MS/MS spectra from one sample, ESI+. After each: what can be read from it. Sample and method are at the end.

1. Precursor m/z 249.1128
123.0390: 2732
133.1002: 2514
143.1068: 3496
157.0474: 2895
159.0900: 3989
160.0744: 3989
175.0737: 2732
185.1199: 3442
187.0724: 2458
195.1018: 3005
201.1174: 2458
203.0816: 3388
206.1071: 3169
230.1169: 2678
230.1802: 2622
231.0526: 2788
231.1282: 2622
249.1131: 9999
Best ion formula, uncertain: C14H17O4+. A better scan would help confirm this. Some main peaks are unassigned, so the spectrum may be mixed. RT 2.8 min.

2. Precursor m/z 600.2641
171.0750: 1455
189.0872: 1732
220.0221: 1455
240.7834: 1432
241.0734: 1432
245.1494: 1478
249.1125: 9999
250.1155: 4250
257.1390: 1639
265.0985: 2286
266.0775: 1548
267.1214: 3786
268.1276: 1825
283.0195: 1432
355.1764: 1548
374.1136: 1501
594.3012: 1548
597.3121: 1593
[M+NH4]+ of C28H38O13; a weak lead is Lyoniresinol 9'-glucoside, COc1cc(C2c3c(cc(OC)c(O)c3OC)CC(CO)C2COC2OC(CO)C(O)C(O)C2O)cc(OC)c1O or something close to it. Likely class: Lignan glycosides. RT 2.8 min.
Chance of each structure for C28H38O13 [M+NH4]+: Lyoniresinol 9'-glucoside, COc1cc(C2c3c(cc(OC)c(O)c3OC)CC(CO)C2COC2OC(CO)C(O)C(O)C2O)cc(OC)c1O 0.32 | 5,5'-Dimethoxylariciresinol 4-O-glucoside, COc1cc(CC2COC(c3cc(OC)c(OC4OC(CO)C(O)C(O)C4O)c(OC)c3)C2CO)cc(OC)c1O 0.12 | COc1cc(C2c3c(cc(OC)c(OC)c3O)CC(COC3OC(CO)C(O)C(O)C3O)C2CO)cc(O)c1OC 0.06 | COc1cc(C(OC2OC(CO)C(O)C(O)C2O)C2Cc3c(cc(OC)c(O)c3OC)CC2CO)cc(OC)c1O 0.04 | none of these 0.46
Fragment ions: 355.1764: C18H27O7+ | 267.1214: C14H19O5+ | 266.0775: C13H14O6+• | 257.1390: C13H21O5+ | 249.1125: C14H17O4+ | 241.0734: C14H11NO3+• | 220.0221: C7H8O8+•

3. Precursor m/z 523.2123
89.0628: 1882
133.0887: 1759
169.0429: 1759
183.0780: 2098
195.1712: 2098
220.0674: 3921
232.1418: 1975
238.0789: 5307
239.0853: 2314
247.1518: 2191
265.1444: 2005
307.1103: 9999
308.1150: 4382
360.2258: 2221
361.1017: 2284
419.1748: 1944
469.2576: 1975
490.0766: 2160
Not annotated. RT 2.8 min.

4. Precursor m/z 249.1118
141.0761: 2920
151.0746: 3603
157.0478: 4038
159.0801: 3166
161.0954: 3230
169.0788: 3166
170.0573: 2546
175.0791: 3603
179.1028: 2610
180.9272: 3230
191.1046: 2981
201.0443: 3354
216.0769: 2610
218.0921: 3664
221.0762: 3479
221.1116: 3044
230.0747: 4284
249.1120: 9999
Ion formula C14H17O4+; adduct and structure open. A better scan would help confirm this. Some main peaks are unassigned, so the spectrum may be mixed. RT 2.8 min.

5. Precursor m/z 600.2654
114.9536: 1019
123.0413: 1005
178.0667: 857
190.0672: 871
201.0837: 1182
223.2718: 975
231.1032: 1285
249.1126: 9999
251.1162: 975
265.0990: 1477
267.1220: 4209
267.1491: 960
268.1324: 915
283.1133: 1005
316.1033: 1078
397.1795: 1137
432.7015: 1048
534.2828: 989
[M+NH4]+ of C28H38O13; probably Lyoniresinol 9'-glucoside, COc1cc(C2c3c(cc(OC)c(O)c3OC)CC(CO)C2COC2OC(CO)C(O)C(O)C2O)cc(OC)c1O or a near isomer. Likely class: Lignan glycosides. RT 2.8 min.
Chance of each structure for C28H38O13 [M+NH4]+: Lyoniresinol 9'-glucoside, COc1cc(C2c3c(cc(OC)c(O)c3OC)CC(CO)C2COC2OC(CO)C(O)C(O)C2O)cc(OC)c1O 0.10 | COc1cc(C2c3c(cc(OC)c(OC)c3O)CC(COC3OC(CO)C(O)C(O)C3O)C2CO)cc(O)c1OC 0.05 | COc1cc(C2c3c(cc(OC)c(OC)c3O)CC(CO)C2COC2OC(CO)C(O)C(O)C2O)cc(OC)c1O 0.04 | none of these 0.81
Fragment ions: 316.1033: C13H18NO8+ | 283.1133: C21H15O+ | 268.1324: C17H18NO2+ | 267.1220: C14H19O5+ | 265.0990: C21H13+ | 249.1126: C14H17O4+ | 231.1032: C17H13N+•

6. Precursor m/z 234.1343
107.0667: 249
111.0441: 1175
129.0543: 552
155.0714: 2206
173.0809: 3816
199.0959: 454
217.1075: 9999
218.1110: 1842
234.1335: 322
Likely Lactone G (AA-DEG), O=C1CCCCC(=O)OCCOCCO1 (C10H16O5, [M+NH4]+). RT 2.8 min.
Chance of each structure for C10H16O5 [M+NH4]+: Lactone G (AA-DEG), O=C1CCCCC(=O)OCCOCCO1 0.87 | none of these 0.13
Fragment ions: 234.1335: C10H20NO5+ (precursor) | 217.1075: C10H17O5+ loss of NH3 | 199.0959: C10H15O4+ loss of H2O + NH3 | 173.0809: C8H13O4+ loss of C2H7NO | 129.0543: C6H9O3+ loss of C4H11NO2 | 111.0441: C6H7O2+ loss of C4H13NO3

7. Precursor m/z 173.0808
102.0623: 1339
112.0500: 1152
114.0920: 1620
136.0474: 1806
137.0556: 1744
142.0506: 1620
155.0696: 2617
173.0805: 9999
Best ion formula, uncertain: C8H13O4+. May be an in-source fragment. RT 2.8 min.

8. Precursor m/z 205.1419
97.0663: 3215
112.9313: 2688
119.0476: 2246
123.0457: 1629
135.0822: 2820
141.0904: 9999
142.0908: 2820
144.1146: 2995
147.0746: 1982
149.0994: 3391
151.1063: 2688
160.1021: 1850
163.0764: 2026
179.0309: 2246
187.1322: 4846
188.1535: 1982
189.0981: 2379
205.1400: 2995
Ion formula C10H21O4+; adduct and structure open. A better scan would help confirm this. Some main peaks are unassigned, so the spectrum may be mixed. RT 2.8 min.

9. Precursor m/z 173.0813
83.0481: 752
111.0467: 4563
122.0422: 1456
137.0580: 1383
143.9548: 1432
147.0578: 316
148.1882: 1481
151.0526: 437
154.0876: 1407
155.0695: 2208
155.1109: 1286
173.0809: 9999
Best ion formula, uncertain: C8H13O4+. May be an in-source fragment. RT 2.8 min.

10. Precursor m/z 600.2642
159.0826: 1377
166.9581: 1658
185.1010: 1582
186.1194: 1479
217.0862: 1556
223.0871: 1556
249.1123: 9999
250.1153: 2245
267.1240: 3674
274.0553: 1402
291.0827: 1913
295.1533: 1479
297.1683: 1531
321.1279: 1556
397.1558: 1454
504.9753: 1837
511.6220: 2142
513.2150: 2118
[M+NH4]+ of C28H38O13; a weak lead is Lyoniresinol 9'-glucoside, COc1cc(C2c3c(cc(OC)c(O)c3OC)CC(CO)C2COC2OC(CO)C(O)C(O)C2O)cc(OC)c1O or something close to it. Likely class: Lignan glycosides. RT 2.8 min.
Chance of each structure for C28H38O13 [M+NH4]+: Lyoniresinol 9'-glucoside, COc1cc(C2c3c(cc(OC)c(O)c3OC)CC(CO)C2COC2OC(CO)C(O)C(O)C2O)cc(OC)c1O 0.32 | 5,5'-Dimethoxylariciresinol 4-O-glucoside, COc1cc(CC2COC(c3cc(OC)c(OC4OC(CO)C(O)C(O)C4O)c(OC)c3)C2CO)cc(OC)c1O 0.07 | COc1cc(C2c3c(cc(OC)c(OC)c3O)CC(CO)C2COC2OC(CO)C(O)C(O)C2O)cc(OC)c1O 0.06 | COc1cc(C2c3c(cc(OC)c(OC)c3O)CC(COC3OC(CO)C(O)C(O)C3O)C2CO)cc(O)c1OC 0.06 | Lyoniresinol 9-glucoside, COc1cc(C2c3c(cc(OC)c(O)c3OC)CC(COC3OC(CO)C(O)C(O)C3O)C2CO)cc(OC)c1O 0.03 | none of these 0.46
Fragment ions: 321.1279: C24H17O+ | 297.1683: C16H25O5+ | 295.1533: C16H23O5+ | 274.0553: C10H12NO8+ | 267.1240: C14H19O5+ | 249.1123: C14H17O4+ | 217.0862: C13H13O3+

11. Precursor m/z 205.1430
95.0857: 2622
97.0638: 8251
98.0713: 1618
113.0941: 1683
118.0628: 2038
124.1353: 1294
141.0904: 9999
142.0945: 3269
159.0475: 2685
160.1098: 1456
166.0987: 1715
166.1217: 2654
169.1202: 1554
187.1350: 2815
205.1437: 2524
Likely formula C10H20O4 ([M+H]+, ion C10H21O4+). RT 2.8 min.
Fragment ions: 205.1437: C10H21O4+ (precursor) | 141.0904: C8H13O2+ loss of C2H8O2 | 97.0638: C6H9O+ loss of C4H12O3 | 95.0857: C7H11+ loss of C3H10O4

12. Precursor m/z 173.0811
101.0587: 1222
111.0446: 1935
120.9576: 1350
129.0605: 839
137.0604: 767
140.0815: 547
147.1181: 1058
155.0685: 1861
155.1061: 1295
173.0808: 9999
Ion formula C8H13O4+; adduct and structure open. May be an in-source fragment. RT 2.9 min.

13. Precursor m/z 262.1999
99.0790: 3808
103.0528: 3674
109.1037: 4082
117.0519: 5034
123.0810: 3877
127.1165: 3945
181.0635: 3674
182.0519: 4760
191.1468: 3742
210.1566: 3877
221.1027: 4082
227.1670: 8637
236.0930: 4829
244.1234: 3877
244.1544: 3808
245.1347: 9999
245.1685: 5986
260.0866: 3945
Best ion formula, uncertain: C13H28NO4+. A better scan would help confirm this. Some main peaks are unassigned, so the spectrum may be mixed. RT 2.9 min.

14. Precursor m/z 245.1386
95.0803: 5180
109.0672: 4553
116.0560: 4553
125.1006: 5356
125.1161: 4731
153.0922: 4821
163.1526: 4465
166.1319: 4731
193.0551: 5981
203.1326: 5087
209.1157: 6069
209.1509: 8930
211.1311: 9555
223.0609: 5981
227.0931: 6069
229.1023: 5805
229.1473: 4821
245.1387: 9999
Best ion formula, uncertain: C12H21O5+. Some main peaks are unassigned, so the spectrum may be mixed. RT 2.9 min.

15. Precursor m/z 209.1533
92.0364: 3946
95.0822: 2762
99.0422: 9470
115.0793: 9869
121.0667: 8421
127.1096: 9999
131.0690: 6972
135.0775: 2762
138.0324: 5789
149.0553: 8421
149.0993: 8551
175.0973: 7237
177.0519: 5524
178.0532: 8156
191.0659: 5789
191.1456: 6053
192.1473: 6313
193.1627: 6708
Ion formula C13H21O2+; adduct and structure open. A better scan would help confirm this. Some main peaks are unassigned, so the spectrum may be mixed. RT 2.9 min.

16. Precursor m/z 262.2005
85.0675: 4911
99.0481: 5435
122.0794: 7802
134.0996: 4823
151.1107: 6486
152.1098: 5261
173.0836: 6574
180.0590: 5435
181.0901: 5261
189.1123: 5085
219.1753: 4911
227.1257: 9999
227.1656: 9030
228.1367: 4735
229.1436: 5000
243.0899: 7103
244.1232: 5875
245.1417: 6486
Best ion formula, uncertain: C13H28NO4+. Some main peaks are unassigned, so the spectrum may be mixed. RT 2.9 min.

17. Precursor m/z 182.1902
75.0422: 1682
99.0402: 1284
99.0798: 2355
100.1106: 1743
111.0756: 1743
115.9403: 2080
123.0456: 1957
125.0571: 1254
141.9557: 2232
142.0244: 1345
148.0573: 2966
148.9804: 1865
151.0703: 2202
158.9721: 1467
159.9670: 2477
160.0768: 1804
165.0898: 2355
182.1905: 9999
Best ion formula, uncertain: C12H24N+. Some main peaks are unassigned, so the spectrum may be mixed. RT 2.9 min.

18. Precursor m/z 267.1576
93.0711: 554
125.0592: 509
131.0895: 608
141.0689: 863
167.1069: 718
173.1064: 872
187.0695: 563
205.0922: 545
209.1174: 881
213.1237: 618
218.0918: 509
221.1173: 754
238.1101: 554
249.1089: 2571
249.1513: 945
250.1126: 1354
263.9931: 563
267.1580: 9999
Best ion formula, uncertain: C15H23O4+. A better scan would help confirm this. RT 3.0 min.

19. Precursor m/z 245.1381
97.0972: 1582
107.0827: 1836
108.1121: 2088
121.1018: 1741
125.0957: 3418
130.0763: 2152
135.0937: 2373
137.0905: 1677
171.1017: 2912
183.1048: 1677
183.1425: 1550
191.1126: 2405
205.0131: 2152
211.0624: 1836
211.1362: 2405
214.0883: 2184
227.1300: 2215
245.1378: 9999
Best ion formula, uncertain: C12H21O5+. Some main peaks are unassigned, so the spectrum may be mixed. RT 3.0 min.

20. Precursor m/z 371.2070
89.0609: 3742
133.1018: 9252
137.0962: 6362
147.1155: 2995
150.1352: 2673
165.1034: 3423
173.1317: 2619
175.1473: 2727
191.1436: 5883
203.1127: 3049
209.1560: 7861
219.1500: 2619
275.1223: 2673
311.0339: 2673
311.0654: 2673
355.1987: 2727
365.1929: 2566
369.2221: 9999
Best ion formula, uncertain: C19H31O7+. Some main peaks are unassigned, so the spectrum may be mixed. RT 3.0 min.

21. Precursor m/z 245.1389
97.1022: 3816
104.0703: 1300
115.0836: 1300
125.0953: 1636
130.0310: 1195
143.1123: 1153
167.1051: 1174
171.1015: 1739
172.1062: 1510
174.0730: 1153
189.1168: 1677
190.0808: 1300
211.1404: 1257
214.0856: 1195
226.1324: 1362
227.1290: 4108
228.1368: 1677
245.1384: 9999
Ion formula C12H21O5+; adduct and structure open. A better scan would help confirm this. RT 3.0 min.

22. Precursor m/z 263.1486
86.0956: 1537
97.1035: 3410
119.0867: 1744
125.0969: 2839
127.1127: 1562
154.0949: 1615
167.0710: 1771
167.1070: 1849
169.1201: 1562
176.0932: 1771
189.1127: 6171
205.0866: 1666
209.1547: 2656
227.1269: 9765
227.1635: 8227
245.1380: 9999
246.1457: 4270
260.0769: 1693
Mass differences fit H2O to 245.1380, 2 H2O to 227.1269. Low-mass fragments fit 127.1127 C8H15O+, 125.0969 C8H13O+, 119.0867 C9H11+, 86.0956 C5H12N+. Possible markers: 86.0956 (leucine or isoleucine immonium). RT 3.0 min.

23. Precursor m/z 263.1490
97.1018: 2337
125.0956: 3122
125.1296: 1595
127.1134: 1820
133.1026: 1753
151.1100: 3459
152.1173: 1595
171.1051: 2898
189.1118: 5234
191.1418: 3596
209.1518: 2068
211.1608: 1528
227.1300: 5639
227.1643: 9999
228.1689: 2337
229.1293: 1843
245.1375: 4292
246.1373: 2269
Ion formula C12H23O6+; adduct and structure open. A better scan would help confirm this. Some main peaks are unassigned, so the spectrum may be mixed. RT 3.0 min.

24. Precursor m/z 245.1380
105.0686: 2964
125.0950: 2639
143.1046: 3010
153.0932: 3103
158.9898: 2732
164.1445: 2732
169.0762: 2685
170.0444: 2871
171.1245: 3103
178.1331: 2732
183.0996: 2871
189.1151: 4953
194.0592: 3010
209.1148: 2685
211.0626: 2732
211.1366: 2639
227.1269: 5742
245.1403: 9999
Best ion formula, uncertain: C12H21O5+. Some main peaks are unassigned, so the spectrum may be mixed. RT 3.0 min.

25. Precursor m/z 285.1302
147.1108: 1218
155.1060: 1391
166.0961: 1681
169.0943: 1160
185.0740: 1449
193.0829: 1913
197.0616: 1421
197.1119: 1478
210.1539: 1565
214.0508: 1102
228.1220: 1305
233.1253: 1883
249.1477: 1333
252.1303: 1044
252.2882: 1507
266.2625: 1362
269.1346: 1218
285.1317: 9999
Best ion formula, uncertain: C12H22NaO6+. This ion alone may not settle the call. RT 3.0 min.

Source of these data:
Study organism: Homo sapiens
MS platform: maXis
Study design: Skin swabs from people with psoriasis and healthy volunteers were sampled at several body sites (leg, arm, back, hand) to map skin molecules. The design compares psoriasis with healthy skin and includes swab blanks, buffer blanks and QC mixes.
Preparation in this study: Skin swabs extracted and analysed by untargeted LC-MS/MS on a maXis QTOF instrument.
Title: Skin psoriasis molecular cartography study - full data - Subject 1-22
